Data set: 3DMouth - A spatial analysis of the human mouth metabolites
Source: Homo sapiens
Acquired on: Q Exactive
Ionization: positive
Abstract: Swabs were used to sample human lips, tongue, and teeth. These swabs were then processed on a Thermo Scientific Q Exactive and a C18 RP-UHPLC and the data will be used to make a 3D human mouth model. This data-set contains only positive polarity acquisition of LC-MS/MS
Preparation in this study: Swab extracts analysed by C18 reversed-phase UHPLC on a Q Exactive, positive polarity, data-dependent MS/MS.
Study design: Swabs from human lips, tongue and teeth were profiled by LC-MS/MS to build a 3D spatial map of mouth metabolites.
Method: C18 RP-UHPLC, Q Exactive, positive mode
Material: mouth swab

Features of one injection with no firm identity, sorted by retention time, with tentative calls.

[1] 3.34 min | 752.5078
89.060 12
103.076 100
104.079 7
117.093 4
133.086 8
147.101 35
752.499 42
Likely formula C34H70O16 ([M+NH4]+, ion C34H74NO16+). Class: Organooxygen compounds.
Candidates for C34H70O16 [M+NH4]+, with the chance of each: CCCOCCOCCOCCOCCOCCOCCOCCOCCOCCOCCOCCOCCOCCOCCOCCOC, p=0.13; COCCOCCOCCOCCOCCOCCOCCOCCOCCOCCOCCOCCOCCOCCOCCOC(C)C (in silico), p=0.05; none of these, p=0.82
Fragment ions: 752.499 = C34H74NO16+ precursor; 147.101 = C7H15O3+; 117.093 = C6H13O2+; 103.076 = C5H11O2+; 89.060 = C4H9O2+

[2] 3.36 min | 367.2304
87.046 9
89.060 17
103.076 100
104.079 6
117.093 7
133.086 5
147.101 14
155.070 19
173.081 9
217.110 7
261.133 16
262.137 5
Ion formula probably C17H35O8+. This ion alone may not settle the call.
Fragment ions: 173.081 = C8H13O4+ (loss of C9H22O4); 147.101 = C7H15O3+; 117.093 = C6H13O2+; 103.076 = C5H11O2+; 89.060 = C4H9O2+; 87.046 = C4H7O2+

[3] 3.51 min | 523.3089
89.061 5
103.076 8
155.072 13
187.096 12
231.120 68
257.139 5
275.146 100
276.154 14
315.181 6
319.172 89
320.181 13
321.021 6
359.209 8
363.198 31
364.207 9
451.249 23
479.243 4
Low-mass fragments fit 89.061 C4H9O2+. Ranked ion formulas (unconfirmed): C29H47O6S+ (91% of fragment height).

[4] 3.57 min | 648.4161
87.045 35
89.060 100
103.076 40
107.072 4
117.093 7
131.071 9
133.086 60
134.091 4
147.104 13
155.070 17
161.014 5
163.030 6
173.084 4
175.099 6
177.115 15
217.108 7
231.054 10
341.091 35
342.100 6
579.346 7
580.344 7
Likely formula C29H58O14 ([M+NH4]+, ion C29H62NO14+).
Candidates for C29H58O14 [M+NH4]+, with the chance of each: COC(=O)CCOCCOCCOCCOCCOCCOCCOCCOCCOCCOCCOCCOC(C)C, p=0.24; C=CCOCCOCCOCCOCCOCCOCCOCCOCCOCCOCCOCCOCCOCCO, p=0.20; CC(C)(C)OC(=O)CCOCCOCCOCCOCCOCCOCCOCCOCCOCCOCCOCCO, p=0.07; none of these, p=0.49
Fragment ions: 217.108 = C10H17O5+; 147.104 = C7H15O3+; 131.071 = C6H11O3+; 117.093 = C6H13O2+; 107.072 = C4H11O3+; 103.076 = C5H11O2+; 89.060 = C4H9O2+; 87.045 = C4H7O2+

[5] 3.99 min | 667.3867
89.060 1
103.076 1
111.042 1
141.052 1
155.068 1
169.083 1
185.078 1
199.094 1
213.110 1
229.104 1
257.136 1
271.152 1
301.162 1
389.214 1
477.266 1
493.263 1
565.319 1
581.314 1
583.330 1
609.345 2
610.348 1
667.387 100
Ion formula probably C30H60NaO14+.
Candidates for C30H60O14 [M+Na]+, with the chance of each: C=CCOCCOCCOCCOCCOCCOCCOCCOCCOCCOCCOCCOCCOCCOC, p=0.33; none of these, p=0.67
Fragment ions: 667.387 = C30H60NaO14+ precursor; 493.263 = C21H42NaO11+ (loss of C9H18O3); 477.266 = C21H42NaO10+ (loss of C9H18O4); 389.214 = C17H34NaO8+; 229.104 = C9H18NaO5+; 213.110 = C9H18NaO4+; 199.094 = C8H16NaO4+; 185.078 = C7H14NaO4+; 169.083 = C7H14NaO3+; 141.052 = C5H10NaO3+; 111.042 = C4H8NaO2+; 103.076 = C5H11O2+; 89.060 = C4H9O2+

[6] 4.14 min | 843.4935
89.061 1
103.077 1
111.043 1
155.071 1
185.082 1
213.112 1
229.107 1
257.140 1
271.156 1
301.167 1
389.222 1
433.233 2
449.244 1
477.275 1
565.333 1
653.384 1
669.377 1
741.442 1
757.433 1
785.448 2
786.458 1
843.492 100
Ion formula probably C38H76NaO18+. This ion alone may not settle the call.
Fragment ions: 843.492 = C38H76NaO18+ precursor; 301.167 = C15H25O6+; 271.156 = C14H23O5+; 257.140 = C13H21O5+; 185.082 = C9H13O4+; 103.077 = C5H11O2+; 89.061 = C4H9O2+

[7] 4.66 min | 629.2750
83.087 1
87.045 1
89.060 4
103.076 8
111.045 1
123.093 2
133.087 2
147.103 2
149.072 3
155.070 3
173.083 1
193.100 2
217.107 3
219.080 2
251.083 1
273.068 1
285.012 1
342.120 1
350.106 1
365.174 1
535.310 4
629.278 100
Low-mass fragments fit 123.093 C7H11N2+, 89.060 C4H9O2+, 87.045 C4H7O2+, 83.087 C6H11+. Often a marker: 89.060 (polyethylene glycol unit); isomers are possible.

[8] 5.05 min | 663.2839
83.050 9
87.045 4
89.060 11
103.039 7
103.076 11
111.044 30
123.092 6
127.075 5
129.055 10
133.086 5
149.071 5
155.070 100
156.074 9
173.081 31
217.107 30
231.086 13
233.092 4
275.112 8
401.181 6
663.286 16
Low-mass fragments fit 89.060 C4H9O2+.

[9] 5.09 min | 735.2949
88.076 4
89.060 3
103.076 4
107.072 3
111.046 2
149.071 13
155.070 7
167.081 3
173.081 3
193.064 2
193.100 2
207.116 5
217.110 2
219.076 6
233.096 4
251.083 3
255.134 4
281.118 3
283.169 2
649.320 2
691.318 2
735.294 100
Low-mass fragments fit 111.046 C6H7O2+, 89.060 C4H9O2+, 88.076 C4H10NO+. Often a marker: 89.060 (polyethylene glycol unit); isomers are possible.

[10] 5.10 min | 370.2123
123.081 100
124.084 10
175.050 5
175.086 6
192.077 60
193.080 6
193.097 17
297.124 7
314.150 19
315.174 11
Likely formula C21H27N3O3 ([M+H]+, ion C21H28N3O3+).
Fragment ions: 314.150 = C17H20N3O3+ (loss of C4H8); 297.124 = C17H17N2O3+ (loss of C4H11N); 193.097 = C10H13N2O2+ (loss of C11H15NO); 192.077 = C9H10N3O2+ (loss of C12H18O); 175.086 = C10H11N2O+ (loss of C11H17NO2); 175.050 = C9H7N2O2+ (loss of C12H21NO); 123.081 = C8H11O+

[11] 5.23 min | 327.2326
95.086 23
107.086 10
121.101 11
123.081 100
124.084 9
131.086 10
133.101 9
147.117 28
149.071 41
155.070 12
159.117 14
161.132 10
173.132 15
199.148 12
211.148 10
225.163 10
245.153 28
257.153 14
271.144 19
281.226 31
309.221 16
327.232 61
Ion formula probably C22H31O2+.
Fragment ions: 327.232 = C22H31O2+ precursor; 309.221 = C22H29O+ (loss of H2O); 281.226 = C21H29+ (loss of CH2O2); 257.153 = C17H21O2+ (loss of C5H10); 245.153 = C16H21O2+ (loss of C6H10); 225.163 = C17H21+ (loss of C5H10O2); 211.148 = C16H19+ (loss of C6H12O2); 199.148 = C15H19+ (loss of C7H12O2); 173.132 = C13H17+ (loss of C9H14O2); 161.132 = C12H17+ (loss of C10H14O2); 159.117 = C12H15+ (loss of C10H16O2); 147.117 = C11H15+ (loss of C11H16O2); 131.086 = C10H11+ (loss of C12H20O2); 123.081 = C8H11O+; 121.101 = C9H13+; 107.086 = C8H11+; 95.086 = C7H11+

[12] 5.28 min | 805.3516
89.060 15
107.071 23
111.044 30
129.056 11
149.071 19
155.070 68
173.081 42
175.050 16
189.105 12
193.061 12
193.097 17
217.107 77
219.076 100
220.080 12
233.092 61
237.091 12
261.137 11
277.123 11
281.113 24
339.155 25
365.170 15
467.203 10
Low-mass fragments fit 107.071 C4H11O3+, 89.060 C4H9O2+. Often a marker: 89.060 (polyethylene glycol unit); isomers are possible.

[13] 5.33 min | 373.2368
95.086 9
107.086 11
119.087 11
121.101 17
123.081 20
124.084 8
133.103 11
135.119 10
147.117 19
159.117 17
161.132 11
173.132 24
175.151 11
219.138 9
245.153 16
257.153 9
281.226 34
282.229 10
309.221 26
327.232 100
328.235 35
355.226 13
Ion formula probably C23H33O4+.
Fragment ions: 355.226 = C23H31O3+ (loss of H2O); 327.232 = C22H31O2+ (loss of CH2O2); 309.221 = C22H29O+ (loss of CH2O2 + H2O); 281.226 = C21H29+ (loss of C2H4O4); 257.153 = C17H21O2+ (loss of C6H12O2); 245.153 = C16H21O2+ (loss of C7H12O2); 219.138 = C14H19O2+ (loss of C9H14O2); 173.132 = C13H17+; 161.132 = C12H17+; 159.117 = C12H15+; 147.117 = C11H15+; 135.119 = C10H15+; 123.081 = C8H11O+; 121.101 = C9H13+; 119.087 = C9H11+; 107.086 = C8H11+; 95.086 = C7H11+

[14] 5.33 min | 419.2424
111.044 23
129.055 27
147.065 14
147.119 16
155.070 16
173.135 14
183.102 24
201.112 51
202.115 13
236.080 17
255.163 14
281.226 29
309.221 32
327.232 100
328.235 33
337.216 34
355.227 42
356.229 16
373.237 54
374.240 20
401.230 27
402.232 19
[M+H]+ of C24H34O6; a weak lead is CC(C)C1=CC23CCC4C(C)(C(=O)O)CCCC4(C)C2CC1C(C(=O)O)C3C(=O)O or something close to it.
Candidates for C24H34O6 [M+H]+, with the chance of each: CC(C)C1=CC23CCC4C(C)(C(=O)O)CCCC4(C)C2CC1C(C(=O)O)C3C(=O)O, p=0.20; CC(C)C1=CC23CCC4C(C)(C(=O)O)CCCC4(C)C2CC1C(OC=O)C3C(=O)O, p=0.04; none of these, p=0.76
Fragment ions: 401.230 = C24H33O5+ (loss of H2O); 373.237 = C23H33O4+ (loss of CH2O2); 355.227 = C23H31O3+ (loss of CH2O2 + H2O); 337.216 = C23H29O2+ (loss of CH6O4); 327.232 = C22H31O2+ (loss of C2H4O4); 309.221 = C22H29O+ (loss of C2H6O5); 281.226 = C21H29+ (loss of C3H6O6); 201.112 = C10H17O4+; 183.102 = C10H15O3+; 147.119 = C11H15+; 147.065 = C6H11O4+; 129.055 = C6H9O3+; 111.044 = C6H7O2+

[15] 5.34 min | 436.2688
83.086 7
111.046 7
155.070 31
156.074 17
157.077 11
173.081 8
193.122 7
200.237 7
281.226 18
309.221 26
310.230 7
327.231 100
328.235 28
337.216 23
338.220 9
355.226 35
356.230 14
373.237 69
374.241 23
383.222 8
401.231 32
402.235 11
[M+NH4]+ of C24H34O6; a weak lead is CC(C)C1=CC23CCC4C(C)(C(=O)O)CCCC4(C)C2CC1C(C(=O)O)C3C(=O)O or something close to it.
Candidates for C24H34O6 [M+NH4]+, with the chance of each: CC(C)C1=CC23CCC4C(C)(C(=O)O)CCCC4(C)C2CC1C(C(=O)O)C3C(=O)O, p=0.27; CC(C)C1=CC23CCC4C(C)(C(=O)O)CCCC4(C)C2CC1C(OC=O)C3C(=O)O, p=0.06; none of these, p=0.67
Fragment ions: 401.231 = C24H33O5+ (loss of H2O + NH3); 383.222 = C24H31O4+ (loss of 2 H2O + NH3); 373.237 = C23H33O4+ (loss of CH5NO2); 355.226 = C23H31O3+ (loss of CH7NO3); 337.216 = C23H29O2+ (loss of CH9NO4); 327.231 = C22H31O2+ (loss of C2H7NO4); 309.221 = C22H29O+ (loss of C2H9NO5); 281.226 = C21H29+ (loss of C3H9NO6); 200.237 = C13H30N+; 193.122 = C12H17O2+; 173.081 = C8H13O4+; 111.046 = C6H7O2+; 83.086 = C6H11+

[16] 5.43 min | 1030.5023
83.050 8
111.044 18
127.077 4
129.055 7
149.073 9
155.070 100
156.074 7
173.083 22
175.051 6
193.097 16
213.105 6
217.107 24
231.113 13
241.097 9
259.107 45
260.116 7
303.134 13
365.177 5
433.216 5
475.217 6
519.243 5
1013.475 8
Ion formula probably C46H78NO24+. What was isolated is the M+2 isotope of that ion.

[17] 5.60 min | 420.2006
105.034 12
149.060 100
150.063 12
Likely 2-[2-[2-(2-benzoyloxyethoxy)ethoxy]ethoxy]ethyl benzoate, O=C(OCCOCCOCCOCCOC(=O)c1ccccc1)c1ccccc1 (C22H26O7, [M+NH4]+). Class: Benzene and substituted derivatives.
Candidates for C22H26O7 [M+NH4]+, with the chance of each: 2-[2-[2-(2-benzoyloxyethoxy)ethoxy]ethoxy]ethyl benzoate, O=C(OCCOCCOCCOCCOC(=O)c1ccccc1)c1ccccc1, p=0.77; none of these, p=0.23
Fragment ions: 149.060 = C9H9O2+ (*CCOC(=O)c1ccccc1); 105.034 = C7H5O+ benzoyl

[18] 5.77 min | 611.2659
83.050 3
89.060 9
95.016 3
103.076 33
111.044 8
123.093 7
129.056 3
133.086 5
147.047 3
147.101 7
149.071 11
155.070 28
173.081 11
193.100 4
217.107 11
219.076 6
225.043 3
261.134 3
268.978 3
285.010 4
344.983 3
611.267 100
Low-mass fragments fit 123.093 C7H11N2+, 89.060 C4H9O2+. Often a marker: 89.060 (polyethylene glycol unit); isomers are possible.

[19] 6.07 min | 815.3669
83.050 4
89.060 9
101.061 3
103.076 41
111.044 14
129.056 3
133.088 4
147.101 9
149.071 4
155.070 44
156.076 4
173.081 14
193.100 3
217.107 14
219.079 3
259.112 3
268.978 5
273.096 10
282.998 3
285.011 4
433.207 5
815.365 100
Low-mass fragments fit 101.061 C5H9O2+, 89.060 C4H9O2+. Often a marker: 89.060 (polyethylene glycol unit); isomers are possible.

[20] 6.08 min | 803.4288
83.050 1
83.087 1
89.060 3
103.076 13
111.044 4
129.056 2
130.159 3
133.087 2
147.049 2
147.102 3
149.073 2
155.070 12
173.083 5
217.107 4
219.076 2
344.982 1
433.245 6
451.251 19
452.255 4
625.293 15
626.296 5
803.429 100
Low-mass fragments fit 130.159 C8H20N+, 89.060 C4H9O2+, 83.087 C6H11+. Often a marker: 89.060 (polyethylene glycol unit); isomers are possible.

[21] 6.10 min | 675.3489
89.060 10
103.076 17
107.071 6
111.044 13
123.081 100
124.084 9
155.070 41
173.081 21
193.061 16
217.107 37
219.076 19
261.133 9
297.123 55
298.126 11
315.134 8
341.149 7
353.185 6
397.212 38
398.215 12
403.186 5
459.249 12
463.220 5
Low-mass fragments fit 107.071 C4H11O3+, 89.060 C4H9O2+.

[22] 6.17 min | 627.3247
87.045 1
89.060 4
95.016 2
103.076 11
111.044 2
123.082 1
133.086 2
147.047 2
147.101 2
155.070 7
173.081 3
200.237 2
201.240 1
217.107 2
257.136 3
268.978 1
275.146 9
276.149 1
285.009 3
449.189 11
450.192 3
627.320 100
Low-mass fragments fit 89.060 C4H9O2+, 87.045 C4H7O2+. Often a marker: 89.060 (polyethylene glycol unit); isomers are possible.
